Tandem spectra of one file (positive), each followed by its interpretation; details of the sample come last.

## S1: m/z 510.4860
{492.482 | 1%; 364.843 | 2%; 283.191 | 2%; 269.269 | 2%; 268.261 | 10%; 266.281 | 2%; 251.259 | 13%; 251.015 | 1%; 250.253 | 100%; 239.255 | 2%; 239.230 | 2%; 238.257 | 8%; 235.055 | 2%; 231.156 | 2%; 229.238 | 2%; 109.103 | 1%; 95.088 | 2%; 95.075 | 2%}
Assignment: Tentatively the lipid Cer 32:1;O2 (C32H63NO3, [M+H]+). This scan alone may not settle the call. Confidence 0.53. Elutes at 9.2 min.
Fragment ions: 250.253 C17H32N+

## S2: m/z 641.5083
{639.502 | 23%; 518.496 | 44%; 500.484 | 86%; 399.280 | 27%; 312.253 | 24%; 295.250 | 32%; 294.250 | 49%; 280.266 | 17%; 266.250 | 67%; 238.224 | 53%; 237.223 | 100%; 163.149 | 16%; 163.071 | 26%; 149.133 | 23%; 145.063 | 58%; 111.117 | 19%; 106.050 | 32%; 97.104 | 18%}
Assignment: Best ion formula, uncertain: C36H69N2O7+. Confidence 0.57. Elutes at 9.2 min.
Fragment ions: 518.496 C34H64NO2+; 500.484 C34H62NO+; 312.253 C18H34NO3+; 280.266 C18H34NO+; 266.250 C17H32NO+; 237.223 C16H29O+; 163.149 C12H19+; 163.071 C5H11N2O4+; 149.133 C11H17+; 111.117 C8H15+; 106.050 C3H8NO3+
Possible structures for C36H68N2O7 [M+H]+ (probability): CC(C)CCCCCCCCCCCC(=O)OC(CCCCCCCCCCC(C)C)CC(=O)NCC(=O)NC(CO)C(=O)O 0.32; Topostin D (D640), CCCCCCCCCCCCCC(CC(=O)NCC(=O)NC(CO)C(=O)O)OC(=O)CCCCCCCCCCCC(C)C 0.07; NAGlySer 15:0/16:0, CCCCCCCCCCCCCCC(=O)OC(CCCCCCCC)CCCCCCC(=O)NCC(=O)NC(CO)C(=O)O 0.04; other 0.57

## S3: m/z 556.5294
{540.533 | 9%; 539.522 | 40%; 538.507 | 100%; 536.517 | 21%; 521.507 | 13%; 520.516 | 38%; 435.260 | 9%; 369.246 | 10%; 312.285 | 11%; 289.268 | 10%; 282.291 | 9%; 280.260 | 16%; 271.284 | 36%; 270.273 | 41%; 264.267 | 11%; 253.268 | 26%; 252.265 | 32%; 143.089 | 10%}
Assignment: Best ion formula, uncertain: C34H70NO4+. Some main peaks are unassigned, so the spectrum may be mixed. Elutes at 9.3 min.

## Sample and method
Species: Oculina patagonica
MS platform: maXis
Method: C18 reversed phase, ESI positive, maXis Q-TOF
Setting: 20 °C
Treatment: uninfected control
Material: coral tissue
Project: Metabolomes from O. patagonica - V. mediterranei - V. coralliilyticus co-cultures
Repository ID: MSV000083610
